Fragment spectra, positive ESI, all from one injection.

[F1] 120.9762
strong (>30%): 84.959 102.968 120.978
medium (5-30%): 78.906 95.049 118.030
Likely inorganic or metal-containing ion. This scan alone may not settle the call. (p = 0.77). Retention time: 131 s.

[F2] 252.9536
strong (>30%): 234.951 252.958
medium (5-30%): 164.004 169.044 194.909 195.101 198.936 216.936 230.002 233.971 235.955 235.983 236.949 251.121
Likely inorganic or metal-containing ion. (p = 0.80). Retention time: 131 s.

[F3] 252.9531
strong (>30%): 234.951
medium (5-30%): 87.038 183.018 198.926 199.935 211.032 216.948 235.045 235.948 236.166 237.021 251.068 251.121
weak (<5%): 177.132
Likely inorganic or metal-containing ion. (p = 0.80). Retention time: 134 s.

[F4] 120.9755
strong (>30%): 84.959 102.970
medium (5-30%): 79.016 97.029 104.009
Likely inorganic or metal-containing ion. (p = 0.80). Retention time: 134 s.

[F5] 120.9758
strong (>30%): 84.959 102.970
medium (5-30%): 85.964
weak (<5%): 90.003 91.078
Likely inorganic or metal-containing ion. (p = 0.80). Retention time: 143 s.

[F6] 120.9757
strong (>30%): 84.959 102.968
Likely inorganic or metal-containing ion. This scan alone may not settle the call. (p = 0.77). Retention time: 144 s.

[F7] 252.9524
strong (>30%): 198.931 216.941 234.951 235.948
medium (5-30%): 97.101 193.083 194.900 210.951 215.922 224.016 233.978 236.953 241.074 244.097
Likely inorganic or metal-containing ion. (p = 0.80). Retention time: 147 s.

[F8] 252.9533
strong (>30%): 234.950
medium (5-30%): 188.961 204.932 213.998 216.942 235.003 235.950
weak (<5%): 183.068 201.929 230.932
Likely inorganic or metal-containing ion. (p = 0.80). Retention time: 160 s.

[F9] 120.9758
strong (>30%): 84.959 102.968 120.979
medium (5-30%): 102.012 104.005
Likely inorganic or metal-containing ion. This scan alone may not settle the call. (p = 0.77). Retention time: 214 s.

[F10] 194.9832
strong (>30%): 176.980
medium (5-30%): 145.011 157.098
Likely inorganic or metal-containing ion. This scan alone may not settle the call. (p = 0.77). Retention time: 233 s.

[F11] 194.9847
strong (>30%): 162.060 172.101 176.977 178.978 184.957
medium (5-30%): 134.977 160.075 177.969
Likely inorganic or metal-containing ion. This scan alone may not settle the call. (p = 0.78). Retention time: 240 s.

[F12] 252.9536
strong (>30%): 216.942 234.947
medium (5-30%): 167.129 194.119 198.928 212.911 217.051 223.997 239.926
Likely inorganic or metal-containing ion. (p = 0.80). Retention time: 241 s.

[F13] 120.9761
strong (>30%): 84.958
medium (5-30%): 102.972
Likely inorganic or metal-containing ion. This scan alone may not settle the call. (p = 0.74). Retention time: 262 s.

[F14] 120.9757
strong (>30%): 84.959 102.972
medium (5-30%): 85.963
Likely inorganic or metal-containing ion. (p = 0.80). Retention time: 268 s.

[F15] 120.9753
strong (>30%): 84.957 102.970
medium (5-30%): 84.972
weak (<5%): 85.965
Likely inorganic or metal-containing ion. This scan alone may not settle the call. (p = 0.75). Retention time: 276 s.

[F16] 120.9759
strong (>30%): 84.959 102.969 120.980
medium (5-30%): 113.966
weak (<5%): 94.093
Likely inorganic or metal-containing ion. This scan alone may not settle the call. (p = 0.78). Retention time: 286 s.

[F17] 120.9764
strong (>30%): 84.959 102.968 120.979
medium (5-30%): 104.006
Likely inorganic or metal-containing ion. This scan alone may not settle the call. (p = 0.78). Retention time: 287 s.

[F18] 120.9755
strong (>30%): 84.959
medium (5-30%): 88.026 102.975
Likely inorganic or metal-containing ion. This scan alone may not settle the call. (p = 0.73). Retention time: 303 s.

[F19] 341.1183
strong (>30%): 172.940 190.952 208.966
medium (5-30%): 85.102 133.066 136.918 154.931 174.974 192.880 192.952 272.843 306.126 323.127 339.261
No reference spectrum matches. No confident formula. Fragments with one fitting formula: 85.102 C6H13+. Retention time: 322 s.

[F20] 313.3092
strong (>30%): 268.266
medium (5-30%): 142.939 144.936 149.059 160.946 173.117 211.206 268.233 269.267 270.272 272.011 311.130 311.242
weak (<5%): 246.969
Tentative composition C20H41O2+. This scan alone may not settle the call. Retention time: 322 s.

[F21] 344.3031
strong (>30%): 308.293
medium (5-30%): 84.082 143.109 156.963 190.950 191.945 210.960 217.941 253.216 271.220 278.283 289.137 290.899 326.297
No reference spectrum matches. No confident formula. Fragments with one fitting formula: 143.109 C8H15O2+, 84.082 C5H10N+. Retention time: 325 s.

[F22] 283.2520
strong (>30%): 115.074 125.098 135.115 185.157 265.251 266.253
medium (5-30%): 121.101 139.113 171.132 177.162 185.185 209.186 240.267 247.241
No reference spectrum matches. No confident formula. Retention time: 462 s.

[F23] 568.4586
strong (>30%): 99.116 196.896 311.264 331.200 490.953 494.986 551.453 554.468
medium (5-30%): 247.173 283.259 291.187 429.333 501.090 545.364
Tentative composition C33H62NO6+. Some main peaks are unassigned, so the spectrum may be mixed. Retention time: 477 s.

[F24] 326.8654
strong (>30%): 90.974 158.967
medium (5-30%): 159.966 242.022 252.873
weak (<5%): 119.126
Likely inorganic or metal-containing ion. This scan alone may not settle the call. (p = 0.66). Retention time: 594 s.

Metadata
Sample origin: Homo sapiens
Mass spectrometer: maXis
Run details: method: C18 reverse phase, ESI positive, maXis; material: facial skin swab; clinical group: healthy; extract: ethanol-water 1:1
Dataset: Shiseido skin samples
Keywords: skin, beauty products
